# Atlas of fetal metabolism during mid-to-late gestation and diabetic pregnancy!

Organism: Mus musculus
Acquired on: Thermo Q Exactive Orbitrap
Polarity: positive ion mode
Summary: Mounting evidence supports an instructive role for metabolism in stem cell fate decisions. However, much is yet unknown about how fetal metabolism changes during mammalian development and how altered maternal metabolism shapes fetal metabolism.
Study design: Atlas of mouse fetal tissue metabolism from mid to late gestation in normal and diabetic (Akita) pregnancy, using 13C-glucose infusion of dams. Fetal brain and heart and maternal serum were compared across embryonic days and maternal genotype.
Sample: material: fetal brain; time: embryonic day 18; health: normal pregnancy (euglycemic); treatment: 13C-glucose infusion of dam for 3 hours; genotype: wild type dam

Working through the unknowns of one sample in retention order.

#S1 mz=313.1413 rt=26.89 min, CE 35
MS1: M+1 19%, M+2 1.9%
91.054 100 C7H7+
149.023 45 C8H5O3+
193.133 7
Interpretation: Likely Benzyl butyl phthalate, CCCCOC(=O)c1ccccc1C(=O)OCc1ccccc1 or a close isomer (C19H20O4, [M+H]+). (p = 0.86).
Possible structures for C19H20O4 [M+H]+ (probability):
  Benzyl butyl phthalate, CCCCOC(=O)c1ccccc1C(=O)OCc1ccccc1 (86%)
  other (14%)

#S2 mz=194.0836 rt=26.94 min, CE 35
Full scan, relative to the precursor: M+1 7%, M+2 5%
71.073 4
72.081 58 C4H10N+
123.011 31 C3H7O3S+ loss of C4H9N
141.021 6
147.080 35
148.112 5
194.084 100 C7H16NO3S+ precursor
Interpretation: Likely formula C7H17NO4S ([M+H-H2O]+, ion C7H16NO3S+). This scan alone may not settle the call. (p = 0.71).
Possible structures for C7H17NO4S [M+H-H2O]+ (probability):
  3-[2-hydroxypropyl(methyl)amino]propane-1-sulfonic acid, CC(O)CN(C)CCCS(=O)(=O)O (32%)
  other (68%)

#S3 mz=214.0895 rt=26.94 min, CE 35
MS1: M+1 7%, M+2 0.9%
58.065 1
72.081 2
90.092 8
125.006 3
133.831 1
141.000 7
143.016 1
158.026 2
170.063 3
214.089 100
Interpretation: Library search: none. Candidate ion formulas, none certain: C10H16NO2S+ (score 0.43, explains 89%). By mass alone: 90.092 C4H12NO+, 72.081 C4H10N+, 58.065 C3H8N+.

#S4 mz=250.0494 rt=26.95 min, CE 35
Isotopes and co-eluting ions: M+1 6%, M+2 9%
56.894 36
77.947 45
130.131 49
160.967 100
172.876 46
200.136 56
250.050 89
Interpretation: Likely inorganic or metal-containing ion. (p = 0.65)

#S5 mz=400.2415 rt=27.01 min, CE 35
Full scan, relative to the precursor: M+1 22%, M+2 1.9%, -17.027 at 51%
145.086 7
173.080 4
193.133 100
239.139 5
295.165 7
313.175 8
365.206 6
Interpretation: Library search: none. Candidate ion formulas, none certain: C19H34N3O6+ (score 0.87, explains 81%). Top candidate: [M+H]+ of C19H33N3O6. Assuming C19H34N3O6+: peaks explained: 365.206 C19H29N2O5+, 313.175 C15H25N2O5+, 295.165 C15H23N2O4+, 239.139 C12H19N2O3+, 193.133 C11H17N2O+, 173.080 C8H13O4+, 145.086 C7H13O3+.

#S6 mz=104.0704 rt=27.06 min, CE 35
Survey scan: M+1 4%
57.034 24 C3H5O+ loss of CH5NO
58.066 11 C3H8N+ loss of CH2O2
86.060 100 C4H8NO+ loss of H2O
87.044 9 C4H7O2+ loss of NH3
104.071 100 C4H10NO2+ precursor
Interpretation: Tentatively 3-aminoisobutanoic acid, CC(CN)C(=O)O (C4H9NO2, [M+H]+). (p = 0.62).
Possible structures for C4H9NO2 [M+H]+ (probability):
  3-aminoisobutanoic acid, CC(CN)C(=O)O (62%)
  other (38%)

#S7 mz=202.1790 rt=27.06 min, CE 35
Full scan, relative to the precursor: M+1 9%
62.060 7 C2H8NO+
69.991 2
88.964 2
89.923 2
102.091 32 C5H12NO+
123.116 3 C9H15+ loss of C2H9NO2
169.826 2
202.179 100 C11H24NO2+ precursor
Interpretation: [M+H]+ of C11H23NO2, probably 4-Hydroxy-1-(2-hydroxyethyl)-2,2,6,6-tetramethylpiperidine, CC1(C)CC(O)CC(C)(C)N1CCO. (p = 0.77).
Possible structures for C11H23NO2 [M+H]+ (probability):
  4-Hydroxy-1-(2-hydroxyethyl)-2,2,6,6-tetramethylpiperidine, CC1(C)CC(O)CC(C)(C)N1CCO (77%)
  1-(2-hydroxyethyl)-2,2,5,6-tetramethylpiperidin-4-ol, CC1C(O)CC(C)(C)N(CCO)C1C (4%)
  1-(2-hydroxyethyl)-2,2,5,5-tetramethylpiperidin-4-ol, CC1(C)CN(CCO)C(C)(C)CC1O (4%)
  other (15%)

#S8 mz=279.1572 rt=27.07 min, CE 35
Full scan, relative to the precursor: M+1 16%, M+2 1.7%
149.023 100 C8H5O3+
219.055 3
223.075 5
Interpretation: [M+H]+ of C16H22O4; a weak lead is Dibutyl phthalate, CCCCOC(=O)c1ccccc1C(=O)OCCCC or something close to it. (p = 0.66).
Possible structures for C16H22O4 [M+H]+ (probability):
  Dibutyl phthalate, CCCCOC(=O)c1ccccc1C(=O)OCCCC (66%)
  Diisobutyl phthalate, CC(C)COC(=O)c1ccccc1C(=O)OCC(C)C (6%)
  other (28%)

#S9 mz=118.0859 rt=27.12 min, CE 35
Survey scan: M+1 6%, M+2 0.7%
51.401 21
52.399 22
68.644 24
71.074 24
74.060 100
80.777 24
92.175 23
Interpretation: Ion formula probably C5H12NO2+.

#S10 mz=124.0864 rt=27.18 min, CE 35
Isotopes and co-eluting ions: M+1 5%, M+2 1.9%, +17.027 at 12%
56.072 1
83.061 4 C4H7N2+ loss of C2H3N
124.087 100 C6H10N3+ precursor
Interpretation: The ion is C6H10N3+. This scan alone may not settle the call. (p = 0.94)

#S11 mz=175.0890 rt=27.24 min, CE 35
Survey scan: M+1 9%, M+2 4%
88.022 80 C3H6NS+ loss of C4H9NO
98.126 4
113.846 4
130.032 100 C5H8NOS+ loss of C2H7N
Interpretation: Likely formula C7H14N2OS ([M+H]+, ion C7H15N2OS+). (p = 0.87)

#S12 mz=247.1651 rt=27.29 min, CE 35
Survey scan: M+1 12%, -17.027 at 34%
124.087 100 C6H10N3+
148.086 5 C8H10N3+ loss of C4H9N3
165.112 4 C8H13N4+ loss of C4H6N2
Interpretation: Ion formula probably C12H19N6+. (p = 0.74)

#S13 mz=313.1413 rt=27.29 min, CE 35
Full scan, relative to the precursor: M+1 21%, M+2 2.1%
91.054 100 C7H7+
149.023 45 C8H5O3+
193.133 7
Interpretation: Likely Benzyl butyl phthalate, CCCCOC(=O)c1ccccc1C(=O)OCc1ccccc1 or a close isomer (C19H20O4, [M+H]+). (p = 0.86).
Possible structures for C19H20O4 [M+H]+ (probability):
  Benzyl butyl phthalate, CCCCOC(=O)c1ccccc1C(=O)OCc1ccccc1 (86%)
  other (14%)

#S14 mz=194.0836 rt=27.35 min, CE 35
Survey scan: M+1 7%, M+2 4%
71.073 5
72.081 51 C4H10N+
123.011 27 C3H7O3S+ loss of C4H9N
135.044 2
135.116 2
141.021 6
147.080 39
148.111 4
149.086 2
194.084 100 C7H16NO3S+ precursor
Interpretation: Likely formula C7H17NO4S ([M+H-H2O]+, ion C7H16NO3S+). This scan alone may not settle the call. (p = 0.71).
Possible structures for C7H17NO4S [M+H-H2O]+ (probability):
  3-[2-hydroxypropyl(methyl)amino]propane-1-sulfonic acid, CC(O)CN(C)CCCS(=O)(=O)O (32%)
  other (68%)

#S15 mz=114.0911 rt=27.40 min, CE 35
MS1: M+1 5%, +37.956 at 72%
68.353 18
70.066 100 C4H8N+ loss of C2H4O
86.851 20
88.076 28 C4H10NO+ loss of C2H2
91.286 27
103.755 19
107.328 19
Interpretation: Likely formula C6H11NO ([M+H]+, ion C6H12NO+). (p = 0.86).
Possible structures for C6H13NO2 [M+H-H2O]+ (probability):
  4-(2-Hydroxyethyl)morpholine, OCCN1CCOCC1 (16%)
  other (84%)

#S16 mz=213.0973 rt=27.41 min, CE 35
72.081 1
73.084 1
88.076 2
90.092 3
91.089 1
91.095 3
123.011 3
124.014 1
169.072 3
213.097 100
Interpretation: The ion is C7H18NO4S+. What was isolated is the M+1 isotope of that ion.

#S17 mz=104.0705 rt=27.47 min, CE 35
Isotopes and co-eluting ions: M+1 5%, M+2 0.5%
57.034 21 C3H5O+ loss of CH5NO
58.066 7 C3H8N+ loss of CH2O2
75.044 5 C3H7O2+ loss of CH3N
86.060 100 C4H8NO+ loss of H2O
87.044 9 C4H7O2+ loss of NH3
97.959 5
104.071 80 C4H10NO2+ precursor
Interpretation: Tentatively 3-aminoisobutanoic acid, CC(CN)C(=O)O (C4H9NO2, [M+H]+). (p = 0.62).
Possible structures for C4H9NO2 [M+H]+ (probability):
  3-aminoisobutanoic acid, CC(CN)C(=O)O (62%)
  other (38%)

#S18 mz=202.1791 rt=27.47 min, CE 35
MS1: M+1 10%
62.060 12 C2H8NO+
102.091 36 C5H12NO+
123.116 3 C9H15+ loss of C2H9NO2
184.096 4
202.179 100 C11H24NO2+ precursor
Interpretation: [M+H]+ of C11H23NO2, probably 4-Hydroxy-1-(2-hydroxyethyl)-2,2,6,6-tetramethylpiperidine, CC1(C)CC(O)CC(C)(C)N1CCO. Class: Piperidines. (p = 0.78).
Possible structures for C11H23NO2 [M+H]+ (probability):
  4-Hydroxy-1-(2-hydroxyethyl)-2,2,6,6-tetramethylpiperidine, CC1(C)CC(O)CC(C)(C)N1CCO (78%)
  1-(2-hydroxyethyl)-2,2,5,6-tetramethylpiperidin-4-ol, CC1C(O)CC(C)(C)N(CCO)C1C (4%)
  1-(2-hydroxyethyl)-2,2,5,5-tetramethylpiperidin-4-ol, CC1(C)CN(CCO)C(C)(C)CC1O (4%)
  other (14%)

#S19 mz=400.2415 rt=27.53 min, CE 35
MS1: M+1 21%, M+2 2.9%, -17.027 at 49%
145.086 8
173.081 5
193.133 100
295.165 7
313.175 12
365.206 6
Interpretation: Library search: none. Candidate ion formulas, none certain: C19H34N3O6+ (score 0.86, explains 91%). Top candidate: [M+H]+ of C19H33N3O6. Assuming C19H34N3O6+: assigned ions: 365.206 C19H29N2O5+, 313.175 C15H25N2O5+, 295.165 C15H23N2O4+, 193.133 C11H17N2O+, 173.081 C8H13O4+, 145.086 C7H13O3+.

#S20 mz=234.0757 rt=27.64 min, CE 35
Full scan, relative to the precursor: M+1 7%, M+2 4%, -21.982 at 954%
112.073 18 C4H11NNaO+
144.992 100 C3H6NaO3S+ loss of C4H11NO
155.070 5
163.003 4
173.081 7
217.107 7
234.075 32 C7H17NNaO4S+ precursor
Interpretation: Tentatively C[N+](C)(CCO)CCCS(=O)(=O)[O-] (C7H17NO4S, [M+Na]+). Class: Organic sulfonic acids and derivatives. (p = 0.59).
Possible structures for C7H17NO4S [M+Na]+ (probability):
  C[N+](C)(CCO)CCCS(=O)(=O)[O-] (59%)
  other (41%)

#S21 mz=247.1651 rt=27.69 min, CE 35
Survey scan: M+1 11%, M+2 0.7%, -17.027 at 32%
124.087 100 C6H10N3+
148.087 6 C8H10N3+ loss of C4H9N3
165.112 5 C8H13N4+ loss of C4H6N2
189.113 3
Interpretation: Ion formula probably C12H19N6+. (p = 0.74)

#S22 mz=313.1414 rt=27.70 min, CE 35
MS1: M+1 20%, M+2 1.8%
91.054 100 C7H7+
149.023 46 C8H5O3+
193.132 8
Interpretation: Likely Benzyl butyl phthalate, CCCCOC(=O)c1ccccc1C(=O)OCc1ccccc1 or a close isomer (C19H20O4, [M+H]+). (p = 0.86).
Possible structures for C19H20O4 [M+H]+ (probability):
  Benzyl butyl phthalate, CCCCOC(=O)c1ccccc1C(=O)OCc1ccccc1 (86%)
  other (14%)

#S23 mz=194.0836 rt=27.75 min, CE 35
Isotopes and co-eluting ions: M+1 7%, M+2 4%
59.049 2
71.073 6
72.081 51 C4H10N+
123.011 30 C3H7O3S+ loss of C4H9N
135.044 3
135.116 4
141.021 5
147.080 34
148.112 3
194.084 100 C7H16NO3S+ precursor
Interpretation: Ion formula probably C7H16NO3S+. (p = 0.77)

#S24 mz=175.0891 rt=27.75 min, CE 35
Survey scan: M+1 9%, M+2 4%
52.941 4
86.006 8 C3H4NS+ loss of C4H11NO
88.022 85 C3H6NS+ loss of C4H9NO
130.032 100 C5H8NOS+ loss of C2H7N
Interpretation: Tentatively N,N-dimethylmorpholine-4-carbothioamide, CN(C)C(=S)N1CCOCC1 (C7H14N2OS, [M+H]+). (p = 0.59).
Possible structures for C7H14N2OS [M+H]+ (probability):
  N,N-dimethylmorpholine-4-carbothioamide, CN(C)C(=S)N1CCOCC1 (59%)
  other (41%)

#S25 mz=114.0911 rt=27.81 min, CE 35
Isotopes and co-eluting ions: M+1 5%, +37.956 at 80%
52.892 17
55.008 14
59.255 15
65.677 15
70.066 100 C4H8N+ loss of C2H4O
88.076 36 C4H10NO+ loss of C2H2
91.288 27
Interpretation: Likely formula C6H11NO ([M+H]+, ion C6H12NO+). (p = 0.72).
Possible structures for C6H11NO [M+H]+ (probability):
  2,4,5-trimethyl-2,5-dihydro-1,3-oxazole, CC1=NC(C)OC1C (26%)
  other (74%)

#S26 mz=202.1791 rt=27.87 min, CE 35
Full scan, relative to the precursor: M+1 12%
50.938 2
62.061 7 C2H8NO+
66.977 2
102.091 34 C5H12NO+
202.179 100 C11H24NO2+ precursor
Interpretation: [M+H]+ of C11H23NO2, probably 4-Hydroxy-1-(2-hydroxyethyl)-2,2,6,6-tetramethylpiperidine, CC1(C)CC(O)CC(C)(C)N1CCO. (p = 0.77).
Possible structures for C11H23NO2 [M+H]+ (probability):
  4-Hydroxy-1-(2-hydroxyethyl)-2,2,6,6-tetramethylpiperidine, CC1(C)CC(O)CC(C)(C)N1CCO (77%)
  other (23%)

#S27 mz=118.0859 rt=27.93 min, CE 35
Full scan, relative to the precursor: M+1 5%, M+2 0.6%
50.460 12
56.050 23 C3H6N+ loss of C2H6O2
62.496 18
66.432 18
67.515 15
72.852 16
74.060 100 C3H8NO+ loss of C2H4O
91.285 19
Interpretation: The ion is C5H12NO2+. (p = 0.99)

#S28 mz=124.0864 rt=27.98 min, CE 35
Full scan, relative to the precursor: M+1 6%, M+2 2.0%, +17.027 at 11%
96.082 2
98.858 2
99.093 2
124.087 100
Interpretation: Ion formula probably C6H10N3+. This scan alone may not settle the call.
